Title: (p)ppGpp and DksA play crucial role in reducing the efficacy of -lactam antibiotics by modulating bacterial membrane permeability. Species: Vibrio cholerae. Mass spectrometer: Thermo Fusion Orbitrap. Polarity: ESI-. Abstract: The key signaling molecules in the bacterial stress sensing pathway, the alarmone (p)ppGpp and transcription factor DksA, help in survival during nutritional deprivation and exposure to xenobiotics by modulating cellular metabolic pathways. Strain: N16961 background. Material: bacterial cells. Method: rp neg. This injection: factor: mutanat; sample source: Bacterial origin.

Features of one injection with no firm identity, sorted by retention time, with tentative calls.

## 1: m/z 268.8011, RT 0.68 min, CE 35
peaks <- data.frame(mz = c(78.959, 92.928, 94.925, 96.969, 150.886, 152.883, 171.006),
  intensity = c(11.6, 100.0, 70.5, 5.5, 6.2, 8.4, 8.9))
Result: Reads as inorganic or metal-containing ion.

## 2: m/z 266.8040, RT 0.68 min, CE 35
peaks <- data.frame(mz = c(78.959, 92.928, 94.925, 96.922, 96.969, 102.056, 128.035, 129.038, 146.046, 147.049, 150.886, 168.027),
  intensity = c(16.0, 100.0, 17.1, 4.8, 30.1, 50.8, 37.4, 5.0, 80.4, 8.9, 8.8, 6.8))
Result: Reads as inorganic or metal-containing ion. This scan alone may not settle the call.

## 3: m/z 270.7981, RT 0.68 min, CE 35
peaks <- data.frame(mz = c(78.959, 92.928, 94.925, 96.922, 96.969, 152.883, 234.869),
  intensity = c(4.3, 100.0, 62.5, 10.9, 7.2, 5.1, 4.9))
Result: Reads as inorganic or metal-containing ion.

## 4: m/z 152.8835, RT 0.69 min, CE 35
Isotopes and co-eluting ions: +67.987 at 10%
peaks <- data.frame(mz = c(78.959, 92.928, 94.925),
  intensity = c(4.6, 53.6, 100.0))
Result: Reads as inorganic or metal-containing ion. This scan alone may not settle the call.

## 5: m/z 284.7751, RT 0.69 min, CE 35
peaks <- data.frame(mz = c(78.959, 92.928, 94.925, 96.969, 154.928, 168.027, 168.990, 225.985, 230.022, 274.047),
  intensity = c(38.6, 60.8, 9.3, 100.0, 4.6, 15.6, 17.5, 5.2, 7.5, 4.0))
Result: Reads as inorganic or metal-containing ion.

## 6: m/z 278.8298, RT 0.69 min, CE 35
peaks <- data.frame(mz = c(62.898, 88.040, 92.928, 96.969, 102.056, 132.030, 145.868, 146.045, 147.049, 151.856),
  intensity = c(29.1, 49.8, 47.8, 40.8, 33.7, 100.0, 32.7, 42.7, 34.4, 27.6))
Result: Reads as inorganic or metal-containing ion. This scan alone may not settle the call.

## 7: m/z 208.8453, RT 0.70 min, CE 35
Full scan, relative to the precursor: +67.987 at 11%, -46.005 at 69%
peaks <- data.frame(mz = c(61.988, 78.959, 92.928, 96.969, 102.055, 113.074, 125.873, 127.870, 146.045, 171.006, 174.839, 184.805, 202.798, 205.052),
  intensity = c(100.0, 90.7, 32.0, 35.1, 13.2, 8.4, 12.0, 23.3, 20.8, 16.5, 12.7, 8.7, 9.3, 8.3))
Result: Reads as inorganic or metal-containing ion. This scan alone may not settle the call.

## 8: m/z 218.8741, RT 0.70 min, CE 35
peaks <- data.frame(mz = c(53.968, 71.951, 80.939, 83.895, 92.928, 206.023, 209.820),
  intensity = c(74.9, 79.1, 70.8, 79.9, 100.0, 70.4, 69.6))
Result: Reads as inorganic or metal-containing ion.

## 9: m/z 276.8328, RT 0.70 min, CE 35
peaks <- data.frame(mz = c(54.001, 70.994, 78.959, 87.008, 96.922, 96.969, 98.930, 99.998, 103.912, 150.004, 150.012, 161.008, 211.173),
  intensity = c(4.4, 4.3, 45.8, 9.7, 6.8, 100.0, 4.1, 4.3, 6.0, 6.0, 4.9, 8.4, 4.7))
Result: Reads as inorganic or metal-containing ion.

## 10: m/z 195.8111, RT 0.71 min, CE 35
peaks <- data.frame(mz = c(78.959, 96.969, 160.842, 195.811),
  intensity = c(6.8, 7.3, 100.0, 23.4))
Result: Reads as inorganic or metal-containing ion.

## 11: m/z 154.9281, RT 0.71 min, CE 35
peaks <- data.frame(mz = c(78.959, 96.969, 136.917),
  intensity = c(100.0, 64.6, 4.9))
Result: Reads as inorganic or metal-containing ion.

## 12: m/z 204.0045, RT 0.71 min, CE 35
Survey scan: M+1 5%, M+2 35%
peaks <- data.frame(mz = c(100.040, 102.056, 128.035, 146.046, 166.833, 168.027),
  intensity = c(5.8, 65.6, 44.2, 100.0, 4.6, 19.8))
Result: Reads as inorganic or metal-containing ion. This scan alone may not settle the call.

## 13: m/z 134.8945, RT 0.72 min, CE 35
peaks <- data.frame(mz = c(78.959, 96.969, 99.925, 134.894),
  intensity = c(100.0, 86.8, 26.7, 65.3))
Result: Reads as inorganic or metal-containing ion.

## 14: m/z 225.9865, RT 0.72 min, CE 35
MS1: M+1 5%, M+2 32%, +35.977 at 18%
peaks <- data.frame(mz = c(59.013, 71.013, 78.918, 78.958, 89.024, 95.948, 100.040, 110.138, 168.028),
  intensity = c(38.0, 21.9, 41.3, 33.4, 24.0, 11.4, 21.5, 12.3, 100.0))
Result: No formula scored well. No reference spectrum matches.

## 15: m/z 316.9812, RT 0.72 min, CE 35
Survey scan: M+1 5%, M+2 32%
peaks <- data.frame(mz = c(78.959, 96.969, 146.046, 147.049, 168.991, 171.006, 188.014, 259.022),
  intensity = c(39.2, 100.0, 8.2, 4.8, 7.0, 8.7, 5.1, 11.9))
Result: Reads as inorganic or metal-containing ion.
